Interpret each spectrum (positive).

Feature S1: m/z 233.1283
54.984 4%;
112.895 6%;
114.893 10%;
120.133 5%;
143.073 10%;
159.067 24% [C10H9NO+•];
163.035 4%;
174.091 100% [C11H12NO+ (piece *CCc1c[nH]c2ccc(OC)cc12)];
223.806 6%
Annotation?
[M+H]+ of C13H16N2O2, probably Melatonin, COc1ccc2[nH]cc(CCNC(C)=O)c2c1. Likely class: Indoles and derivatives. Eluted at 231 s.
Candidates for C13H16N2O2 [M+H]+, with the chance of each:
- Melatonin, COc1ccc2[nH]cc(CCNC(C)=O)c2c1, p=70%
- something else, p=30%

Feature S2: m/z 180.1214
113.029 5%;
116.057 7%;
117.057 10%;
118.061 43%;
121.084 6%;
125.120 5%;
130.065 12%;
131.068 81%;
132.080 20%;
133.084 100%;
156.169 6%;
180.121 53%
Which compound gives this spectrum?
The ion is C10H15N2O+. The selected precursor is its M+1 isotope peak. Eluted at 327 s.

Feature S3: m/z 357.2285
96.922 6%;
112.896 13%;
130.065 8% [C9H8N+];
132.081 40% [C9H10N+];
138.861 5%;
148.812 8%;
148.821 7%;
179.118 100% [C10H15N2O+];
240.049 5%;
302.351 4%
Annotation?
[2M+H]+ of C10H14N2O, probably Nicotine-N-oxide, C[N+]1([O-])CCCC1c1cccnc1. Likely class: Pyridines and derivatives. This ion alone may not settle the call. Eluted at 300 s.

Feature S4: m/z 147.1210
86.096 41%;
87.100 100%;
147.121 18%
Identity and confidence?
The ion is C7H16NO2+. The selected precursor is its M+1 isotope peak. Eluted at 137 s.

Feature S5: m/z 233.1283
63.034 6%;
97.039 6% [C4H5N2O+];
136.968 7%;
143.073 8%;
159.067 23% [C10H9NO+•];
174.091 100% [C11H12NO+ (piece *CCc1c[nH]c2ccc(OC)cc12)]
Annotation?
[M+H]+ of C13H16N2O2, probably Melatonin, COc1ccc2[nH]cc(CCNC(C)=O)c2c1. Likely class: Indoles and derivatives. Eluted at 414 s.
Candidates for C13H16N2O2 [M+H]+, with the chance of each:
- Melatonin, COc1ccc2[nH]cc(CCNC(C)=O)c2c1, p=71%
- something else, p=29%

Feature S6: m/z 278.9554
53.893 6%;
66.076 6%;
67.901 6%;
72.065 5%;
74.895 6%;
113.959 6%;
133.008 6%;
140.855 6%;
149.023 100% [C8H5O3+];
196.918 9%;
219.056 6%
Which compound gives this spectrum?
Ion formula probably C10H5FNaO3S2+. A better scan would help confirm this. Eluted at 798 s.

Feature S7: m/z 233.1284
87.992 6%;
115.937 6%;
143.073 6%;
148.814 13%;
148.822 8%;
148.830 8%;
159.067 29% [C10H9NO+•];
174.091 100% [C11H12NO+ loss of C2H5NO];
206.139 6%
Identity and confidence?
Tentatively Melatonin, COc1ccc2[nH]cc(CCNC(C)=O)c2c1 (C13H16N2O2, [M+H]+). Likely class: Indoles and derivatives. Eluted at 456 s.
Candidates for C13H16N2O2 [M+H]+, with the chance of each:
- Melatonin, COc1ccc2[nH]cc(CCNC(C)=O)c2c1, p=70%
- something else, p=30%

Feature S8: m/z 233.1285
53.002 5% [C3HO+];
71.958 5%;
78.047 6%;
90.015 7%;
114.893 7%;
122.853 6%;
143.073 6%;
159.067 25% [C10H9NO+•];
173.084 6%;
174.091 100% [C11H12NO+ loss of C2H5NO]
Best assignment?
Tentatively Melatonin, COc1ccc2[nH]cc(CCNC(C)=O)c2c1 (C13H16N2O2, [M+H]+). Likely class: Indoles and derivatives. Eluted at 320 s.
Candidates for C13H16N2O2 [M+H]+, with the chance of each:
- Melatonin, COc1ccc2[nH]cc(CCNC(C)=O)c2c1, p=70%
- something else, p=30%

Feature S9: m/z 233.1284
85.068 4%;
114.893 7%;
131.003 5%;
131.073 10%;
143.072 10% [C10H9N+•];
147.047 4%;
159.067 23% [C10H9NO+•];
174.091 100% [C11H12NO+ (piece *CCc1c[nH]c2ccc(OC)cc12)];
181.890 4%
Best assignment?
[M+H]+ of C13H16N2O2, probably Melatonin, COc1ccc2[nH]cc(CCNC(C)=O)c2c1. Likely class: Indoles and derivatives. Eluted at 200 s.
Candidates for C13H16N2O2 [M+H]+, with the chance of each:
- Melatonin, COc1ccc2[nH]cc(CCNC(C)=O)c2c1, p=71%
- something else, p=29%

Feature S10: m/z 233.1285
131.073 10%;
143.073 9%;
159.067 27% [C10H9NO+•];
174.091 100% [C11H12NO+ (piece *CCc1c[nH]c2ccc(OC)cc12)]
What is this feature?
[M+H]+ of C13H16N2O2, probably Melatonin, COc1ccc2[nH]cc(CCNC(C)=O)c2c1. Likely class: Indoles and derivatives. Eluted at 142 s.
Candidates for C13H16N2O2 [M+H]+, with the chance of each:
- Melatonin, COc1ccc2[nH]cc(CCNC(C)=O)c2c1, p=72%
- something else, p=28%

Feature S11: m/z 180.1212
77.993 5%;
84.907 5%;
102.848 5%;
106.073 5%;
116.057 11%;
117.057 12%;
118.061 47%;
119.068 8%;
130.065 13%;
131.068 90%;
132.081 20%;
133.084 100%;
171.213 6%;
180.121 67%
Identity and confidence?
The ion is C10H15N2O+. The selected precursor is its M+1 isotope peak. Eluted at 290 s.

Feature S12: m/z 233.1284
52.051 7%;
66.907 6%;
83.071 7%;
93.078 6%;
112.896 6%;
114.893 9%;
139.171 5%;
143.013 6%;
143.073 11% [C10H9N+•];
159.068 28% [C10H9NO+•];
174.091 100% [C11H12NO+ loss of C2H5NO];
174.847 6%;
221.815 6%
Identity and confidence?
Ion formula probably C13H17N2O2+. This spectrum alone may not be enough to confirm it. Eluted at 299 s.
Candidates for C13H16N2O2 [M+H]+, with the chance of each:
- Melatonin, COc1ccc2[nH]cc(CCNC(C)=O)c2c1, p=52%
- something else, p=48%

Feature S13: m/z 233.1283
61.891 6%;
63.048 6%;
72.033 6%;
126.872 6%;
131.073 8%;
143.073 9%;
159.068 27% [C10H9NO+•];
174.091 100% [C11H12NO+ (piece *CCc1c[nH]c2ccc(OC)cc12)]
What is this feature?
[M+H]+ of C13H16N2O2, probably Melatonin, COc1ccc2[nH]cc(CCNC(C)=O)c2c1. Likely class: Indoles and derivatives. Eluted at 392 s.
Candidates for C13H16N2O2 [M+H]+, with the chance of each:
- Melatonin, COc1ccc2[nH]cc(CCNC(C)=O)c2c1, p=71%
- something else, p=29%

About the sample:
Acquired on: Thermo Fusion
Run details: run type: standard; method: positive ion mode; material: metabolite standards
Data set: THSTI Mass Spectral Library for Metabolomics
Keywords: metabolomics, standards
Repository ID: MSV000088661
